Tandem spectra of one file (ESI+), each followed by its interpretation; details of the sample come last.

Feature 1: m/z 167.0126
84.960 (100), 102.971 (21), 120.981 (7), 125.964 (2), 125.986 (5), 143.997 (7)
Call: Reads as calcium adduct ion (CaC5H7N2O2+). (p = 0.89). Elutes at 244 s.

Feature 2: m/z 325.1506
83.086 (2), 145.102 (2), 146.057 (15, C7H9NNaO+), 184.073 (5, C10H11NNaO+), 191.875 (3), 202.084 (100, C10H13NNaO2+), 227.941 (3), 273.114 (3), 281.162 (4), 325.151 (19, C17H22N2NaO3+ (precursor))
Call: Ion C17H22N2NaO3+, likely [M+Na]+ of C17H22N2O3; structure open. (p = 0.72). Elutes at 246 s.

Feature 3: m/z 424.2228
84.081 (32, C5H10N+), 120.081 (100, C8H10N+), 148.076 (64, C9H10NO+), 186.128 (37, C13H16N+), 231.149 (95, C14H19N2O+), 277.155 (79, C15H21N2O3+), 333.196 (47, C22H25N2O+ (loss of C2H5NO3)), 379.202 (52, C23H27N2O3+ (loss of CH3NO)), 406.297 (42), 424.223 (22, C24H30N3O4+ (precursor))
Call: Ion C24H30N3O4+, likely [M+H]+ of C24H29N3O4; structure open. Likely class: Carboxylic acids and derivatives. (p = 0.77). Elutes at 323 s.

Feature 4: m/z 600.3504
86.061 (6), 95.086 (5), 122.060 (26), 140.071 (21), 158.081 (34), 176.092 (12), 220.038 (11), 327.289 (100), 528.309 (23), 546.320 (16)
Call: Formula candidates: C27H55NO11P+ 0.51; C32H51NNaO8+ 0.13. If C27H55NO11P+: fragment formulas: 546.320 C27H49NO8P+, 528.309 C27H47NO7P+, 327.289 C20H39O3+, 220.038 C7H11NO5P+, 176.092 C7H14NO4+, 158.081 C7H12NO3+, 140.071 C7H10NO2+, 122.060 C7H8NO+, 95.086 C7H11+, 86.061 C4H8NO+. Losses from the precursor: 3 H2O to 546.320. Elutes at 365 s.

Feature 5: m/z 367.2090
81.071 (3, C6H9+), 97.102 (2, C7H13+), 113.060 (26, C6H9O2+), 147.118 (3, C11H15+), 150.174 (3), 255.084 (8, C10H16NaO6+), 367.210 (100, C18H32NaO6+ (precursor))
Call: Best ion formula, uncertain: C18H32NaO6+. (p = 0.89). Elutes at 389 s.

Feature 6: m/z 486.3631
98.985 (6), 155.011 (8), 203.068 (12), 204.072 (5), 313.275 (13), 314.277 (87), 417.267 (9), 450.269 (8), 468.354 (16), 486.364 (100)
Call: Best ion formula, uncertain: C29H50NaO4+. What was isolated is the M+1 isotope of that ion. Elutes at 488 s.

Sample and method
Organism or sample type: Mus musculus
Instrument: Q Exactive
Health: healthy
Treatment: normal diet (control)
Time: day 33
Material: feces
Method: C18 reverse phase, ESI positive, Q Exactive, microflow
Diet phase: returned to normal diet
Extract: methanol-water (4:1)
Study: 09182020 Mouse diet study microflow
